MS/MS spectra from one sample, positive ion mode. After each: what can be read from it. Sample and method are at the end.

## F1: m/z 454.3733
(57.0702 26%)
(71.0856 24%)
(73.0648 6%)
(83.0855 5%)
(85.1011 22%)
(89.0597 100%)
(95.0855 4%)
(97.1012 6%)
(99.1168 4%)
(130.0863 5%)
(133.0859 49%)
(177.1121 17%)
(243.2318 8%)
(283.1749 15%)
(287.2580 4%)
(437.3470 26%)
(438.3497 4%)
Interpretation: [M+NH4]+ of C23H48O7; a weak lead is CCCCCCCCCCCOCCOCCOCCOCCOCCOCCO or something close to it. Class: Organooxygen compounds. Estimated probability 0.66. tR 415 s.
Candidates for C23H48O7 [M+NH4]+, with the chance of each: 0.66 CCCCCCCCCCCOCCOCCOCCOCCOCCOCCO; 0.34 not listed
Peak assignments: 57.0702: C4H9+; 71.0856: C5H11+; 73.0648: C4H9O+; 83.0855: C6H11+; 85.1011: C6H13+; 89.0597: C4H9O2+; 97.1012: C7H13+; 99.1168: C7H15+; 133.0859: C6H13O3+; 177.1121: C8H17O4+; 243.2318: C15H31O2+; 283.1749: C12H27O7+; 437.3470: C23H49O7+

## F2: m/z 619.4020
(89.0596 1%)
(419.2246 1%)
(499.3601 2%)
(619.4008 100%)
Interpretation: [M+Na]+ of C30H60O11; a weak lead is CCCCCCCCCCCC(=O)OCCOCCOCCOCCOCCOCCOCCOCCOCCO or something close to it. This ion alone may not settle the call. Estimated probability 0.51. tR 415 s.
Peak assignments: 89.0596: C4H9O2+; 419.2246: C18H36NaO9+; 499.3601: C26H52NaO7+; 619.4008: precursor

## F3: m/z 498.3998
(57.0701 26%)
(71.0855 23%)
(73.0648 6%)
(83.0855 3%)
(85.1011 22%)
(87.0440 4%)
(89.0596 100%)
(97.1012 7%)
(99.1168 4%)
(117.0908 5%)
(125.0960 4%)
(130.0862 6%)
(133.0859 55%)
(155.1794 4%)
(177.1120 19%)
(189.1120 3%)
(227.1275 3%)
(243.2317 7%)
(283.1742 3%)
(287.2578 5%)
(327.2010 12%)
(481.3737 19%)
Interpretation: [M+NH4]+ of C25H52O8; a weak lead is CCCCCCCCCCCOCCOCCOCCOCCOCCOCCOCCO or something close to it. Class: Organooxygen compounds. Estimated probability 0.54. tR 415 s.
Candidates for C25H52O8 [M+NH4]+, with the chance of each: 0.54 CCCCCCCCCCCOCCOCCOCCOCCOCCOCCOCCO; 0.46 not listed
Peak assignments: 57.0701: C4H9+; 71.0855: C5H11+; 73.0648: C4H9O+; 85.1011: C6H13+; 87.0440: C4H7O2+; 89.0596: C4H9O2+; 97.1012: C7H13+; 117.0908: C6H13O2+; 133.0859: C6H13O3+; 177.1120: C8H17O4+; 243.2317: C15H31O2+; 327.2010: C14H31O8+; 481.3737: C25H53O8+

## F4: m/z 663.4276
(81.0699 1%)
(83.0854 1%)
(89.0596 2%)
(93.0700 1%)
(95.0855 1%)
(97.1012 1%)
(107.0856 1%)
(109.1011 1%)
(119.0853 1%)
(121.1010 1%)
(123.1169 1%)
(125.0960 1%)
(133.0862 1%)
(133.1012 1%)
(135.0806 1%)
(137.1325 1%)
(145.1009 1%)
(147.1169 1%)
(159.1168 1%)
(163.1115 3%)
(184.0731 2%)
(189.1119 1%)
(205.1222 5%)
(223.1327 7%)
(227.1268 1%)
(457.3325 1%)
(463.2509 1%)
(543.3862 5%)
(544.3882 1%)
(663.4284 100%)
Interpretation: Likely formula C32H64O12 ([M+Na]+, ion C32H64NaO12+). This ion alone may not settle the call. Estimated probability 0.72. tR 416 s.
Peak assignments: 81.0699: C6H9+; 83.0854: C6H11+; 89.0596: C4H9O2+; 93.0700: C7H9+; 95.0855: C7H11+; 97.1012: C7H13+; 107.0856: C8H11+; 109.1011: C8H13+; 119.0853: C9H11+; 121.1010: C9H13+; 123.1169: C9H15+; 125.0960: C8H13O+; 133.0862: C6H13O3+; 133.1012: C10H13+; 135.0806: C9H11O+; 137.1325: C10H17+; 145.1009: C11H13+; 147.1169: C11H15+; 159.1168: C12H15+; 163.1115: C11H15O+; 184.0731: C9H12O4+•; 189.1119: C9H17O4+; 205.1222: C13H17O2+; 223.1327: C13H19O3+; 227.1268: C12H19O4+; 463.2509: C20H40NaO10+; 543.3862: C28H56NaO8+; 663.4284: precursor

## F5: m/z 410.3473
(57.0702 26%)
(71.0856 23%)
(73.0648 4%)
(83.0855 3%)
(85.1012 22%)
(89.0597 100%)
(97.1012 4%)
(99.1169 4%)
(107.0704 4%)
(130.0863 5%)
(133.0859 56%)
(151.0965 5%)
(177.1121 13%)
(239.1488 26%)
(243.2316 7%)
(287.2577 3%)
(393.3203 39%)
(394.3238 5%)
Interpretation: [M+NH4]+ of C21H44O6; a weak lead is 2-[2-[2-[2-(2-undecoxyethoxy)ethoxy]ethoxy]ethoxy]ethanol, CCCCCCCCCCCOCCOCCOCCOCCOCCO or something close to it. Estimated probability 0.64. tR 416 s.
Candidates for C21H44O6 [M+NH4]+, with the chance of each: 0.64 2-[2-[2-[2-(2-undecoxyethoxy)ethoxy]ethoxy]ethoxy]ethanol, CCCCCCCCCCCOCCOCCOCCOCCOCCO; 0.05 CC(C)CCCCCCCCOCCOCCOCCOCCOCCO; 0.31 not listed
Peak assignments: 57.0702: C4H9+; 71.0856: C5H11+; 73.0648: C4H9O+; 85.1012: C6H13+; 97.1012: C7H13+; 151.0965: C6H15O4+; 239.1488: C10H23O6+; 393.3203: C21H45O6+

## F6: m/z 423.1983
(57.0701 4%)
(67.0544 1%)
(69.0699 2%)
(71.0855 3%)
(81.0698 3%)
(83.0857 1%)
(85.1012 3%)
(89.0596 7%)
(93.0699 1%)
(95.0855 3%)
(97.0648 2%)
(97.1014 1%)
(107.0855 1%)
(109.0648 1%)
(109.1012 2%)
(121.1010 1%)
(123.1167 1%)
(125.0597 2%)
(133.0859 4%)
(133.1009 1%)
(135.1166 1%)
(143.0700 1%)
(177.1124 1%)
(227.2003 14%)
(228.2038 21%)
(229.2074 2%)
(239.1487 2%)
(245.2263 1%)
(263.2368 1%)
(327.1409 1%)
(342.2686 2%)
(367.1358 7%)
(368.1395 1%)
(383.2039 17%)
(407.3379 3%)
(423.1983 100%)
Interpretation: Likely formula C20H32O8 ([M+Na]+, ion C20H32NaO8+). Class: Carboxylic acids and derivatives. This ion alone may not settle the call. Estimated probability 0.90. tR 417 s.
Peak assignments: 57.0701: C4H9+; 67.0544: C5H7+; 69.0699: C5H9+; 71.0855: C5H11+; 81.0698: C6H9+; 83.0857: C6H11+; 85.1012: C6H13+; 89.0596: C4H9O2+; 93.0699: C7H9+; 95.0855: C7H11+; 97.0648: C6H9O+; 97.1014: C7H13+; 107.0855: C8H11+; 109.0648: C7H9O+; 109.1012: C8H13+; 121.1010: C9H13+; 123.1167: C9H15+; 125.0597: C7H9O2+; 133.0859: C6H13O3+; 133.1009: C10H13+; 135.1166: C10H15+; 143.0700: C7H11O3+; 177.1124: C8H17O4+; 227.2003: C14H27O2+; 239.1487: C10H23O6+; 327.1409: C14H24NaO7+; 367.1358: C16H24NaO8+; 423.1983: precursor

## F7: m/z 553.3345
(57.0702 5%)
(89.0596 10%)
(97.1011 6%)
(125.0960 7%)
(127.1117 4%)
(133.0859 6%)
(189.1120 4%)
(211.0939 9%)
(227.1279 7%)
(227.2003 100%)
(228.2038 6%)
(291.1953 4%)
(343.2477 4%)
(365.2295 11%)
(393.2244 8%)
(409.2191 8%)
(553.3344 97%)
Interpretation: Ion formula probably C28H50NaO9+. tR 417 s.
Peak assignments: 57.0702: C4H9+; 89.0596: C4H9O2+; 97.1011: C7H13+; 125.0960: C8H13O+; 133.0859: C6H13O3+; 211.0939: C9H16NaO4+; 227.1279: C12H19O4+; 227.2003: C14H27O2+; 291.1953: C18H27O3+; 365.2295: C19H34NaO5+; 393.2244: C20H34NaO6+; 409.2191: C20H34NaO7+; 553.3344: precursor

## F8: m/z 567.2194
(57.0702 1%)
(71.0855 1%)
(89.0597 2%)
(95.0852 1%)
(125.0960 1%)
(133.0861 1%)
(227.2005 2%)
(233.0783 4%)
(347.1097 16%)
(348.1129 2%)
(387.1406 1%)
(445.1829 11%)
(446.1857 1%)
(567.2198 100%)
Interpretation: Likely formula C29H36O10 ([M+Na]+, ion C29H36NaO10+). Estimated probability 0.81. tR 419 s.
Peak assignments: 57.0702: C4H9+; 89.0597: C4H9O2+; 133.0861: C6H13O3+; 227.2005: C14H27O2+; 233.0783: C11H14NaO4+; 347.1097: C16H20NaO7+; 387.1406: C19H24NaO7+; 445.1829: C22H30NaO8+; 567.2198: precursor

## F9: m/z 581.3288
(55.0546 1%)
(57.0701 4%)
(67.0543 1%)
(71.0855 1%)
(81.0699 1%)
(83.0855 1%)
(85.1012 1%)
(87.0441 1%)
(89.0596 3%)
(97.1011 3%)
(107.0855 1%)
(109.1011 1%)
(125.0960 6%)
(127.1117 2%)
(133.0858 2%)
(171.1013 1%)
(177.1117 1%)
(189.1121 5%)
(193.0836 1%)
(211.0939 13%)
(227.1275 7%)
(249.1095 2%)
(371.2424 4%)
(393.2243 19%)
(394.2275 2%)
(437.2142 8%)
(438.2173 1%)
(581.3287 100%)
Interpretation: Ion formula probably C29H50NaO10+. tR 420 s.
Peak assignments: 57.0701: C4H9+; 67.0543: C5H7+; 71.0855: C5H11+; 83.0855: C6H11+; 85.1012: C6H13+; 89.0596: C4H9O2+; 97.1011: C7H13+; 107.0855: C8H11+; 109.1011: C8H13+; 125.0960: C8H13O+; 127.1117: C8H15O+; 133.0858: C6H13O3+; 171.1013: C9H15O3+; 189.1121: C9H17O4+; 193.0836: C9H14NaO3+; 211.0939: C9H16NaO4+; 227.1275: C12H19O4+; 249.1095: C12H18NaO4+; 371.2424: C20H35O6+; 393.2243: C20H34NaO6+; 437.2142: C21H34NaO8+; 581.3287: precursor

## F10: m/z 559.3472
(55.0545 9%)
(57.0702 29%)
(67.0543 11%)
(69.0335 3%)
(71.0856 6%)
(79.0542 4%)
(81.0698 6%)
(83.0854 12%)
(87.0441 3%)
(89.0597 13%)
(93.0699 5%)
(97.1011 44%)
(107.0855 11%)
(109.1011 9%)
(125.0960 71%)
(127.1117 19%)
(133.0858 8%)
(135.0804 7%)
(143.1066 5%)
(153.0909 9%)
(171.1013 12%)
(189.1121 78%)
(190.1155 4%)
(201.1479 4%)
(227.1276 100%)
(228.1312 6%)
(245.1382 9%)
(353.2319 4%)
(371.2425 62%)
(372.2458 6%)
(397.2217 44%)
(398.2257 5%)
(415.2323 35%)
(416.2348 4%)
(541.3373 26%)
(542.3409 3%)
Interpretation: Ion formula probably C29H51O10+. tR 420 s.
Peak assignments: 55.0545: C4H7+; 57.0702: C4H9+; 67.0543: C5H7+; 71.0856: C5H11+; 81.0698: C6H9+; 83.0854: C6H11+; 89.0597: C4H9O2+; 93.0699: C7H9+; 97.1011: C7H13+; 107.0855: C8H11+; 109.1011: C8H13+; 125.0960: C8H13O+; 127.1117: C8H15O+; 133.0858: C6H13O3+; 135.0804: C9H11O+; 143.1066: C8H15O2+; 153.0909: C9H13O2+; 171.1013: C9H15O3+; 189.1121: C9H17O4+; 227.1276: C12H19O4+; 245.1382: C12H21O5+; 371.2425: C20H35O6+; 397.2217: C21H33O7+; 415.2323: C21H35O8+; 541.3373: C29H49O9+

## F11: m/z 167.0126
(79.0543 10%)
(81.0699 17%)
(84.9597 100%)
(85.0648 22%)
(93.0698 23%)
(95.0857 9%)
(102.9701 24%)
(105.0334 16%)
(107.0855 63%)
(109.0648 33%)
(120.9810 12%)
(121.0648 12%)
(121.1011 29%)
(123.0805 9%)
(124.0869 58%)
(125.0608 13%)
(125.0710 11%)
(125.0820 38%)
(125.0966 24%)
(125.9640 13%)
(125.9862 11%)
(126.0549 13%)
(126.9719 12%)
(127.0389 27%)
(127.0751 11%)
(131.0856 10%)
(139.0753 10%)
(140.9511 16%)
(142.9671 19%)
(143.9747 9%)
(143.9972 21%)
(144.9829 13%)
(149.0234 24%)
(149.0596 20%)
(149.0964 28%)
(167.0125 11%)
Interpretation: Reads as calcium adduct ion (CaC5H7N2O2+). This scan alone may not settle the call. Estimated probability 0.87. tR 423 s.

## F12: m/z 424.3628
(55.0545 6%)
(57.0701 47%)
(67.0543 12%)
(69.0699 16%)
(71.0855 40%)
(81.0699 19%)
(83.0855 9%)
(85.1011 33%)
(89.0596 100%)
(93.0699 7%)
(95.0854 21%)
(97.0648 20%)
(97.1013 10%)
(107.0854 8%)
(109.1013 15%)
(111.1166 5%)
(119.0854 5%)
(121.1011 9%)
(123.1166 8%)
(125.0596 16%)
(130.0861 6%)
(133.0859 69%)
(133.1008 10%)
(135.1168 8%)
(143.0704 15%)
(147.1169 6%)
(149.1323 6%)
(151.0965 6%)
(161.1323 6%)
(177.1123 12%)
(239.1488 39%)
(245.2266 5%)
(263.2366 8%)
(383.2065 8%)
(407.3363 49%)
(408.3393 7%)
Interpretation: [M+NH4]+ of C22H46O6; a weak lead is Laureth-5, CCCCCCCCCCCCOCCOCCOCCOCCOCCO or something close to it. Class: Organooxygen compounds. Estimated probability 0.65. tR 423 s.
Candidates for C22H46O6 [M+NH4]+, with the chance of each: 0.65 Laureth-5, CCCCCCCCCCCCOCCOCCOCCOCCOCCO; 0.07 CCCCCC(C)CCCCCOCCOCCOCCOCCOCCO; 0.06 CCCCCCCCC(C)CCOCCOCCOCCOCCOCCO; 0.03 CCCCCCC(C)CCCCOCCOCCOCCOCCOCCO; 0.19 not listed
Peak assignments: 55.0545: C4H7+; 57.0701: C4H9+; 67.0543: C5H7+; 69.0699: C5H9+; 71.0855: C5H11+; 81.0699: C6H9+; 83.0855: C6H11+; 85.1011: C6H13+; 93.0699: C7H9+; 95.0854: C7H11+; 97.0648: C6H9O+; 97.1013: C7H13+; 107.0854: C8H11+; 109.1013: C8H13+; 111.1166: C8H15+; 119.0854: C9H11+; 121.1011: C9H13+; 123.1166: C9H15+; 125.0596: C7H9O2+; 133.1008: C10H13+; 135.1168: C10H15+; 143.0704: C7H11O3+; 147.1169: C11H15+; 149.1323: C11H17+; 151.0965: C6H15O4+; 161.1323: C12H17+; 239.1488: C10H23O6+; 407.3363: C22H47O6+

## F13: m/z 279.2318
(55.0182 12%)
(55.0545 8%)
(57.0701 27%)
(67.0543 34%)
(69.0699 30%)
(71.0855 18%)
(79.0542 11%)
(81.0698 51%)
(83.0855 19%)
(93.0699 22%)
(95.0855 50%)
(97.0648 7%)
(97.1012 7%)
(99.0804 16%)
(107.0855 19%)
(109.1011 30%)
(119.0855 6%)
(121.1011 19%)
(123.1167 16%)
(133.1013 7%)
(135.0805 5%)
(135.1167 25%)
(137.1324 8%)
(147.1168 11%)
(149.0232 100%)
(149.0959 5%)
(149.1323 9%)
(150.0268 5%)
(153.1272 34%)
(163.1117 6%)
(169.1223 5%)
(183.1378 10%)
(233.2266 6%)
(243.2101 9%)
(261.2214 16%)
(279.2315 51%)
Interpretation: Composition C18H31O2+; not identified further. Class: Fatty Acyls. Estimated probability 1.00. tR 424 s.
Peak assignments: 55.0182: C3H3O+; 55.0545: C4H7+; 57.0701: C4H9+; 67.0543: C5H7+; 69.0699: C5H9+; 71.0855: C5H11+; 79.0542: C6H7+; 81.0698: C6H9+; 83.0855: C6H11+; 93.0699: C7H9+; 95.0855: C7H11+; 97.0648: C6H9O+; 97.1012: C7H13+; 99.0804: C6H11O+; 107.0855: C8H11+; 109.1011: C8H13+; 119.0855: C9H11+; 121.1011: C9H13+; 123.1167: C9H15+; 133.1013: C10H13+; 135.0805: C9H11O+; 135.1167: C10H15+; 137.1324: C10H17+; 147.1168: C11H15+; 149.0959: C10H13O+; 149.1323: C11H17+; 153.1272: C10H17O+; 163.1117: C11H15O+; 169.1223: C10H17O2+; 183.1378: C11H19O2+; 233.2266: C17H29+; 243.2101: C18H27+; 261.2214: C18H29O+; 279.2315: precursor

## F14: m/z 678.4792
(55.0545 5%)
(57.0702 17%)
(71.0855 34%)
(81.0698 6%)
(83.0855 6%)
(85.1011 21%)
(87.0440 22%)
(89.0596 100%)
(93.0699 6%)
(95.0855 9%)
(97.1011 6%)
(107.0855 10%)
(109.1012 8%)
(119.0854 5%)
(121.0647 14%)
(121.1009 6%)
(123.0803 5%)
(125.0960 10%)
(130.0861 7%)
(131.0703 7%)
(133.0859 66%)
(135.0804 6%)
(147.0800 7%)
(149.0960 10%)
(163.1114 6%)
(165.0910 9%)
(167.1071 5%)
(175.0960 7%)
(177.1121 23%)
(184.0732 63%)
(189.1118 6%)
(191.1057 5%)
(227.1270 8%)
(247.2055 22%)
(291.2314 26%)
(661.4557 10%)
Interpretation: Low-mass fragments fit 167.1071 C10H15O2+, 165.0910 C10H13O2+, 163.1114 C11H15O+, 149.0960 C10H13O+, 135.0804 C9H11O+, 133.0859 C6H13O3+, 131.0703 C6H11O3+, 130.0861 C6H12NO2+, 125.0960 C8H13O+, 123.0803 C8H11O+, 121.1009 C9H13+, 121.0647 C8H9O+, 119.0854 C9H11+, 109.1012 C8H13+, 107.0855 C8H11+, 97.1011 C7H13+, 95.0855 C7H11+, 93.0699 C7H9+, 89.0596 C4H9O2+, 87.0440 C4H7O2+, 85.1011 C6H13+, 83.0855 C6H11+, 81.0698 C6H9+, 71.0855 C5H11+, 57.0702 C4H9+. Commonly read as 133.0859 (polyethylene glycol unit), 89.0596 (polyethylene glycol unit), though other structures fit. No formula scored well. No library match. tR 424 s.

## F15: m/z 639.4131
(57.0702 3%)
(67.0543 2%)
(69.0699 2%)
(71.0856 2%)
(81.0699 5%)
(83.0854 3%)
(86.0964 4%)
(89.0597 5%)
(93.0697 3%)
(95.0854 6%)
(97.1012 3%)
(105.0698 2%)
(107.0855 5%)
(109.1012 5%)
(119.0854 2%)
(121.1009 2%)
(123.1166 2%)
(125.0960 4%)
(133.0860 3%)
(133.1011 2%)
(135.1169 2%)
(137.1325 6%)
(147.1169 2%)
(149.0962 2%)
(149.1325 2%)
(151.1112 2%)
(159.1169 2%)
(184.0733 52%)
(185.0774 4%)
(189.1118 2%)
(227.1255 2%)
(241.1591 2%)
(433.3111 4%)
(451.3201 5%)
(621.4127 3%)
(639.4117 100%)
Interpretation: Low-mass fragments fit 137.1325 C10H17+, 133.0860 C6H13O3+, 125.0960 C8H13O+, 109.1012 C8H13+, 107.0855 C8H11+, 97.1012 C7H13+, 95.0854 C7H11+, 93.0697 C7H9+, 89.0597 C4H9O2+, 86.0964 C5H12N+, 83.0854 C6H11+, 81.0699 C6H9+, 57.0702 C4H9+. Ranked ion formulas (unconfirmed): C34H60N2O7P+ 0.11. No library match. tR 425 s.

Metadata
Source given for the study: built environment
MS platform: Q Exactive
Sample metadata: method: C18 positive ESI Q Exactive Plus; extract: 50% ethanol; material: metal surface swab; setting: research building; surface location: 2nd floor west wing stairwell door handle
Study: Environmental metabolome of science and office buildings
Keywords: built environment
